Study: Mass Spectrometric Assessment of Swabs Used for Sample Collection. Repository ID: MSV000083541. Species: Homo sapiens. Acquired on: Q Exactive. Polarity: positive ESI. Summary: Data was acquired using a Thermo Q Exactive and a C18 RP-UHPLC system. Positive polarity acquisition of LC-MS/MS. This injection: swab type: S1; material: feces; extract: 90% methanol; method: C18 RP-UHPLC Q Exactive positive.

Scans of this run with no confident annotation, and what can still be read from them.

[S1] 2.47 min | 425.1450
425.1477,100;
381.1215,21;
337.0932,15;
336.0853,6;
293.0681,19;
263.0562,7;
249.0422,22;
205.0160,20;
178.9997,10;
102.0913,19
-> Probably not a sample metabolite as such: iron adduct ion, FeC17H32NO6Na+. Estimated probability 0.68.

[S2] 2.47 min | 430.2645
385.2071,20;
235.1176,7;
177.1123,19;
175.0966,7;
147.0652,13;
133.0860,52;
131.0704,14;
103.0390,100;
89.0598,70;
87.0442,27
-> [M+NH4]+ of C18H36O10; best candidate, uncertain: CCOC(=O)COCCOCCOCCOCCOCCOCCOCCO. Estimated probability 0.69.
Assigned peaks: 385.2071 C16H33O10+ (C2H7N lost) | 235.1176 C10H19O6+ | 177.1123 C8H17O4+ | 175.0966 C8H15O4+ | 147.0652 C6H11O4+ | 131.0704 C6H11O3+ | 103.0390 C4H7O3+ | 89.0598 C4H9O2+ | 87.0442 C4H7O2+
Chance of each structure for C18H36O10 [M+NH4]+: CCOC(=O)COCCOCCOCCOCCOCCOCCOCCO 0.69 | COC(=O)CCOCCOCCOCCOCCOCCOCCOCCO 0.05 | none of these 0.26

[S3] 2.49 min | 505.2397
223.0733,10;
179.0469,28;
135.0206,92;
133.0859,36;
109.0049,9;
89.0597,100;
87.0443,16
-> Tentative formulas, best first: C25H38NaO9+ (90% of fragment height). Small ions: 89.0597 C4H9O2+, 87.0443 C4H7O2+. Commonly read as 89.0597 (polyethylene glycol unit), though other structures fit.

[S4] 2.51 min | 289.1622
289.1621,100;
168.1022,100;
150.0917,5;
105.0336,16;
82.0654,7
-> Ion formula C12H26NaO6+; adduct and structure open. Another ion of the same compound would help confirm this.

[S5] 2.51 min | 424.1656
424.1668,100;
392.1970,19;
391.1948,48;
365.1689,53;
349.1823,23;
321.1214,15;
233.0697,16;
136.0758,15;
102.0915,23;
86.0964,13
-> Small ions: 136.0758 C8H10NO+, 102.0915 C5H12NO+, 86.0964 C5H12N+. Commonly read as 136.0758 (tyrosine immonium), 86.0964 (leucine or isoleucine immonium), though other structures fit.

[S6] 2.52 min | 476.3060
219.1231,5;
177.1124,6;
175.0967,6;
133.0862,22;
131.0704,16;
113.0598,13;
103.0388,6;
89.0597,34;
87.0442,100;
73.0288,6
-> [M+NH4]+ of C20H42O11, probably decaethylene glycol, OCCOCCOCCOCCOCCOCCOCCOCCOCCOCCO. Likely class: Organooxygen compounds. Estimated probability 0.72.
Assigned peaks: 219.1231 C10H19O5+ | 177.1124 C8H17O4+ | 175.0967 C8H15O4+ | 131.0704 C6H11O3+ | 113.0598 C6H9O2+ | 103.0388 C4H7O3+ | 89.0597 C4H9O2+ | 87.0442 C4H7O2+ | 73.0288 C3H5O2+
Chance of each structure for C20H42O11 [M+NH4]+: decaethylene glycol, OCCOCCOCCOCCOCCOCCOCCOCCOCCOCCO 0.72 | COC(COCCOCCOCCOCCOCCOCCOCCOCCO)OC 0.03 | none of these 0.25

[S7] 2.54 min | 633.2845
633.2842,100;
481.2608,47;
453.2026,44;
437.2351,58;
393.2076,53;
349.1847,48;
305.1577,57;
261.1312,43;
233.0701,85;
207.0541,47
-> Unknown.

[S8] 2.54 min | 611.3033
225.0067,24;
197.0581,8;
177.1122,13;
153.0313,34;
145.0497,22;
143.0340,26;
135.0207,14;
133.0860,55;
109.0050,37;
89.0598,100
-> Small ions: 145.0497 C6H9O4+, 143.0340 C6H7O4+, 89.0598 C4H9O2+. Commonly read as 89.0598 (polyethylene glycol unit), though other structures fit.

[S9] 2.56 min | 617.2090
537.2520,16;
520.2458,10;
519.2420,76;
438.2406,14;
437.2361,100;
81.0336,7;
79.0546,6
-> Neutral losses: SO3 to 537.2520. Small ions: 81.0336 C5H5O+, 79.0546 C6H7+.

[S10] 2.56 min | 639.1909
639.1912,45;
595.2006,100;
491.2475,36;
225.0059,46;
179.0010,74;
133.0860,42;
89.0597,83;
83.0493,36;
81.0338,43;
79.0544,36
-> Neutral losses: CO2 to 595.2006. Small ions: 89.0597 C4H9O2+, 83.0493 C5H7O+, 81.0338 C5H5O+, 79.0544 C6H7+. Commonly read as 89.0597 (polyethylene glycol unit), though other structures fit.

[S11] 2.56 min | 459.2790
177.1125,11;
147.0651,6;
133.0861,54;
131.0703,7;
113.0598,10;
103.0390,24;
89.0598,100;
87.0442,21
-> [M+H]+ of C20H42O11, probably decaethylene glycol, OCCOCCOCCOCCOCCOCCOCCOCCOCCOCCO. Estimated probability 0.78.
Assigned peaks: 177.1125 C8H17O4+ | 147.0651 C6H11O4+ | 131.0703 C6H11O3+ | 113.0598 C6H9O2+ | 103.0390 C4H7O3+ | 89.0598 C4H9O2+ | 87.0442 C4H7O2+
Chance of each structure for C20H42O11 [M+H]+: decaethylene glycol, OCCOCCOCCOCCOCCOCCOCCOCCOCCOCCO 0.78 | none of these 0.22

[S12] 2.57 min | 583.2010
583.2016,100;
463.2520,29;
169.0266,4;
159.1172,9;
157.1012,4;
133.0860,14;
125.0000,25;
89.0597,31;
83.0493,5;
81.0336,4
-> Small ions: 159.1172 C12H15+, 157.1012 C12H13+, 89.0597 C4H9O2+, 83.0493 C5H7O+, 81.0336 C5H5O+. Commonly read as 89.0597 (polyethylene glycol unit), though other structures fit.

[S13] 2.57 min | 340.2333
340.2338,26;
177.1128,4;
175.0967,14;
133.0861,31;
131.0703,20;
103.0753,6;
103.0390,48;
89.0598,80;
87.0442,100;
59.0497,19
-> Tentative composition C15H34NO7+. The call may need more than this one scan. Estimated probability 0.71.
Assigned peaks: 340.2338 precursor | 177.1128 C8H17O4+ | 175.0967 C8H15O4+ | 131.0703 C6H11O3+ | 103.0753 C5H11O2+ | 103.0390 C4H7O3+ | 89.0598 C4H9O2+ | 87.0442 C4H7O2+ | 59.0497 C3H7O+
Chance of each structure for C15H30O7 [M+NH4]+: C=CCOCCOCCOCCOCCOCCOCCO 0.15 | C=C(C)OCCOCCOCCOCCOCCOCCO 0.03 | none of these 0.82

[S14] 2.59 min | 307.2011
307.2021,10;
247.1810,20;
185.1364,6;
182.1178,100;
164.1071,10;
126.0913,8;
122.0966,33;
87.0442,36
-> Likely formula C17H26N2O3 ([M+H]+, ion C17H27N2O3+). Estimated probability 0.77.
Assigned peaks: 307.2021 precursor | 247.1810 C15H23N2O+ (C2H4O2 lost) | 182.1178 C10H16NO2+ | 164.1071 C10H14NO+ | 126.0913 C7H12NO+ | 122.0966 C8H12N+ | 87.0442 C4H7O2+

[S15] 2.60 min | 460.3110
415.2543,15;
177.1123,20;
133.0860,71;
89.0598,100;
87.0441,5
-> [M+NH4]+ of C20H42O10; best candidate, uncertain: PEG-10EO, CCOCCOCCOCCOCCOCCOCCOCCOCCOCCO. Estimated probability 0.55.
Assigned peaks: 415.2543 C18H39O10+ (C2H7N lost) | 177.1123 C8H17O4+ | 89.0598 C4H9O2+ | 87.0441 C4H7O2+
Chance of each structure for C20H42O10 [M+NH4]+: PEG-10EO, CCOCCOCCOCCOCCOCCOCCOCCOCCOCCO 0.55 | none of these 0.45

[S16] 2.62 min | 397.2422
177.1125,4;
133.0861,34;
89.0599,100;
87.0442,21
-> Tentative composition C18H37O9+. A better scan would help confirm this. Estimated probability 0.86.
Assigned peaks: 177.1125 C8H17O4+ | 89.0599 C4H9O2+ | 87.0442 C4H7O2+
Chance of each structure: Nonaethylene glycol, OCCOCCOCCOCCOCCOCCOCCOCCOCCO as [M+H-H2O]+ 0.24 | C=COCCOCCOCCOCCOCCOCCOCCOCCO as [M+H]+ 0.18 | 1,4,7,10,13,16,19,22,25-nonaoxacycloheptacosane, C1COCCOCCOCCOCCOCCOCCOCCOCCO1 as [M+H]+ 0.09 | CCOCCOCCOCCOCCOCCOCCOCCC(=O)OC as [M+H]+ 0.05 | none of these 0.44

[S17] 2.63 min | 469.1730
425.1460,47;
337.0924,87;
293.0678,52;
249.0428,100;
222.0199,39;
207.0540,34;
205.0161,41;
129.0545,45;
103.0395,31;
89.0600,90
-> Tentative formulas, best first: C23H30KN2O6+ (92% of fragment height). Small ions: 129.0545 C6H9O3+, 103.0395 C4H7O3+, 89.0600 C4H9O2+. Commonly read as 89.0600 (polyethylene glycol unit), though other structures fit.

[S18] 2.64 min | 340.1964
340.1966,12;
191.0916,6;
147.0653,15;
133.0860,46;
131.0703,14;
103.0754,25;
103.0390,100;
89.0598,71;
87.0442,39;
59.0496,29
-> [M+NH4]+ of C14H26O8; best candidate, uncertain: 1,4,7,10,13,16,19-heptaoxacyclohenicosan-2-one, O=C1COCCOCCOCCOCCOCCOCCO1. Estimated probability 0.64.
Assigned peaks: 340.1966 precursor | 191.0916 C8H15O5+ | 147.0653 C6H11O4+ | 131.0703 C6H11O3+ | 103.0754 C5H11O2+ | 103.0390 C4H7O3+ | 89.0598 C4H9O2+ | 87.0442 C4H7O2+ | 59.0496 C3H7O+
Chance of each structure for C14H26O8 [M+NH4]+: 1,4,7,10,13,16,19-heptaoxacyclohenicosan-2-one, O=C1COCCOCCOCCOCCOCCOCCO1 0.64 | none of these 0.36

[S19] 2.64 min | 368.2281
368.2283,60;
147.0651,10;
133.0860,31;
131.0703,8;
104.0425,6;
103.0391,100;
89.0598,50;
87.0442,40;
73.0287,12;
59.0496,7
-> Tentative formulas, best first: C16H34NO8+ (84% of fragment height). If C16H34NO8+: main product ions: 147.0651 C6H11O4+, 131.0703 C6H11O3+, 103.0391 C4H7O3+, 89.0598 C4H9O2+, 87.0442 C4H7O2+, 73.0287 C3H5O2+, 59.0496 C3H7O+.

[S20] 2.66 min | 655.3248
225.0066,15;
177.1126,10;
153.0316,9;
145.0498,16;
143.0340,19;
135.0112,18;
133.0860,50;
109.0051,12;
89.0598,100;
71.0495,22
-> Small ions: 145.0498 C6H9O4+, 143.0340 C6H7O4+, 89.0598 C4H9O2+, 71.0495 C4H7O+. Commonly read as 89.0598 (polyethylene glycol unit), though other structures fit.

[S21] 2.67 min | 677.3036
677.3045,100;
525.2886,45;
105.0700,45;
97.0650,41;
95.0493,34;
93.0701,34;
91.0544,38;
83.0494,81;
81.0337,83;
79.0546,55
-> Small ions: 105.0700 C8H9+, 97.0650 C6H9O+, 95.0493 C6H7O+, 93.0701 C7H9+, 91.0544 C7H7+, 83.0494 C5H7O+, 81.0337 C5H5O+, 79.0546 C6H7+. Commonly read as 91.0544 (benzyl or tropylium), though other structures fit.

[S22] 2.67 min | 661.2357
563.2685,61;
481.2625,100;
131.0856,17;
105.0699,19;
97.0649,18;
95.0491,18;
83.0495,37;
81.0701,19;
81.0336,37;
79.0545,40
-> Small ions: 131.0856 C10H11+, 105.0699 C8H9+, 97.0649 C6H9O+, 95.0491 C6H7O+, 83.0495 C5H7O+, 81.0701 C6H9+, 81.0336 C5H5O+, 79.0545 C6H7+.

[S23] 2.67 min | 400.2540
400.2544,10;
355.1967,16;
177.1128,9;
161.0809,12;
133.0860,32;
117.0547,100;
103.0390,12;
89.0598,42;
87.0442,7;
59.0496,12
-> Likely formula C17H34O9 ([M+NH4]+, ion C17H38NO9+). Estimated probability 0.87.
Assigned peaks: 400.2544 precursor | 355.1967 C15H31O9+ (C2H7N lost) | 177.1128 C8H17O4+ | 161.0809 C7H13O4+ | 117.0547 C5H9O3+ | 103.0390 C4H7O3+ | 89.0598 C4H9O2+ | 87.0442 C4H7O2+ | 59.0496 C3H7O+
Chance of each structure for C17H34O9 [M+NH4]+: CCOCCOCCOCCOCCOCCOCCOCC(=O)OC 0.50 | CCOC(=O)CCOCCOCCOCCOCCOCCOCCO 0.14 | none of these 0.36

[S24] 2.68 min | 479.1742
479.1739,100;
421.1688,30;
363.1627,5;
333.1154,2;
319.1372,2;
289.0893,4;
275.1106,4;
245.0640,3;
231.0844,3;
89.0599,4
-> Tentative formulas, best first: C18H32NaO13+ (90% of fragment height). Small ions: 89.0599 C4H9O2+.

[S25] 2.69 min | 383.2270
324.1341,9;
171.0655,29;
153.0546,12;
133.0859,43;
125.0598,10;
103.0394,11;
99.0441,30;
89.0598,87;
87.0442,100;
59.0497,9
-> Tentative composition C17H35O9+. Estimated probability 0.65.
Assigned peaks: 171.0655 C8H11O4+ | 153.0546 C8H9O3+ | 125.0598 C7H9O2+ | 103.0394 C4H7O3+ | 99.0441 C5H7O2+ | 89.0598 C4H9O2+ | 87.0442 C4H7O2+ | 59.0497 C3H7O+

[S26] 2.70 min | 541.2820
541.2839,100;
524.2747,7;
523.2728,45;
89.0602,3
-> Likely formula C22H46O13 ([M+Na]+, ion C22H46NaO13+). A better scan would help confirm this. Estimated probability 0.70.
Assigned peaks: 541.2839 precursor | 523.2728 C22H44NaO12+ (H2O lost) | 89.0602 C4H9O2+
Chance of each structure for C22H46O13 [M+Na]+: OCCOCCOCCOCCOCCOCCOCCOCCOCCOCCOCC(O)O (in silico) 0.07 | OCCOCCOCCOCCOCCOCCOCCOCCOCCOCCOCCOO (in silico) 0.05 | none of these 0.88

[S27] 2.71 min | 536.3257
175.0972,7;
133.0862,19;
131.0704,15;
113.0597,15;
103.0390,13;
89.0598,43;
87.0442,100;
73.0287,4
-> Likely formula C22H46O13 ([M+NH4]+, ion C22H50NO13+). Estimated probability 0.83.
Assigned peaks: 175.0972 C8H15O4+ | 131.0704 C6H11O3+ | 113.0597 C6H9O2+ | 103.0390 C4H7O3+ | 89.0598 C4H9O2+ | 87.0442 C4H7O2+ | 73.0287 C3H5O2+

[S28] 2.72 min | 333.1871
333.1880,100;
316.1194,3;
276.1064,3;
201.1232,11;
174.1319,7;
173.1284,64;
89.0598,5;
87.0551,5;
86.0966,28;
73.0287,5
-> Small ions: 89.0598 C4H9O2+, 87.0551 C3H7N2O+, 86.0966 C5H12N+, 73.0287 C3H5O2+. Commonly read as 86.0966 (leucine or isoleucine immonium), though other structures fit.

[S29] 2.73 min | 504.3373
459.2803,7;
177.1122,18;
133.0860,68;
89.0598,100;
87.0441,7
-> [M+NH4]+ of C22H46O11; best candidate, uncertain: CCOCCOCCOCCOCCOCCOCCOCCOCCOCCOCCO. Estimated probability 0.64.
Assigned peaks: 459.2803 C20H43O11+ (C2H7N lost) | 177.1122 C8H17O4+ | 89.0598 C4H9O2+ | 87.0441 C4H7O2+
Chance of each structure for C22H46O11 [M+NH4]+: CCOCCOCCOCCOCCOCCOCCOCCOCCOCCOCCO 0.64 | OCCOCCOCCOCCOCCCCOCCOCCOCCOCCOCCO 0.03 | none of these 0.33

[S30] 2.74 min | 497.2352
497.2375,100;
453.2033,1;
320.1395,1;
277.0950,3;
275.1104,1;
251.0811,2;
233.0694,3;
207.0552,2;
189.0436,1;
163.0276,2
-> Tentative composition C26H35F2O7+. A better scan would help confirm this.

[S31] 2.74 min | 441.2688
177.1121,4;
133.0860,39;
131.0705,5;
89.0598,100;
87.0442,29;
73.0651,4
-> Ion formula C20H41O10+; adduct and structure open. Estimated probability 1.00.
Assigned peaks: 177.1121 C8H17O4+ | 131.0705 C6H11O3+ | 89.0598 C4H9O2+ | 87.0442 C4H7O2+ | 73.0651 C4H9O+
Chance of each structure: decaethylene glycol, OCCOCCOCCOCCOCCOCCOCCOCCOCCOCCO as [M+H-H2O]+ 0.20 | CCOCCOCCOCCOCCOCCOCCOCCOCCC(=O)OC as [M+H]+ 0.10 | C=COCCOCCOCCOCCOCCOCCOCCOCCOCCO as [M+H]+ (in silico) 0.07 | 1,4,7,10,13,16,19,22,25,28-decaoxacyclotriacontane, C1COCCOCCOCCOCCOCCOCCOCCOCCOCCO1 as [M+H]+ 0.05 | none of these 0.58

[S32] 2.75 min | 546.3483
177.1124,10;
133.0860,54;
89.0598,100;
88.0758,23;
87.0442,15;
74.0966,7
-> Tentatively NCCOCCOCCOCCOCCOCCOCCOCCOCCOCCOCCOCCO or a related isomer (C24H51NO12, [M+H]+). Estimated probability 0.50.
Assigned peaks: 177.1124 C8H17O4+ | 89.0598 C4H9O2+ | 88.0758 C4H10NO+ | 87.0442 C4H7O2+ | 74.0966 C4H12N+
Chance of each structure for C24H51NO12 [M+H]+: NCCOCCOCCOCCOCCOCCOCCOCCOCCOCCOCCOCCO 0.35 | none of these 0.65

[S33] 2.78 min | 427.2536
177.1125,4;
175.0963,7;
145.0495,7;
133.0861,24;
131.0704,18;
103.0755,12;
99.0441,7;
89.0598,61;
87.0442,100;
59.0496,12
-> Likely formula C19H38O10 ([M+H]+, ion C19H39O10+). Estimated probability 0.86.
Assigned peaks: 177.1125 C8H17O4+ | 175.0963 C8H15O4+ | 145.0495 C6H9O4+ | 131.0704 C6H11O3+ | 103.0755 C5H11O2+ | 99.0441 C5H7O2+ | 89.0598 C4H9O2+ | 87.0442 C4H7O2+ | 59.0496 C3H7O+
Chance of each structure for C19H38O10 [M+H]+: COCCOCCOCCOCCOCCOCCOCCOCCC(=O)OC 0.30 | CCOC(=O)CCOCCOCCOCCOCCOCCOCCOCCO 0.03 | none of these 0.67

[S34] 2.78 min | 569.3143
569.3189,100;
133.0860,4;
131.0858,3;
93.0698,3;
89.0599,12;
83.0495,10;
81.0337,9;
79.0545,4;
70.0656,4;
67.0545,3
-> Small ions: 131.0858 C10H11+, 93.0698 C7H9+, 89.0599 C4H9O2+, 83.0495 C5H7O+, 81.0337 C5H5O+, 79.0545 C6H7+, 70.0656 C4H8N+, 67.0545 C5H7+. Commonly read as 89.0599 (polyethylene glycol unit), 70.0656 (proline immonium), though other structures fit.
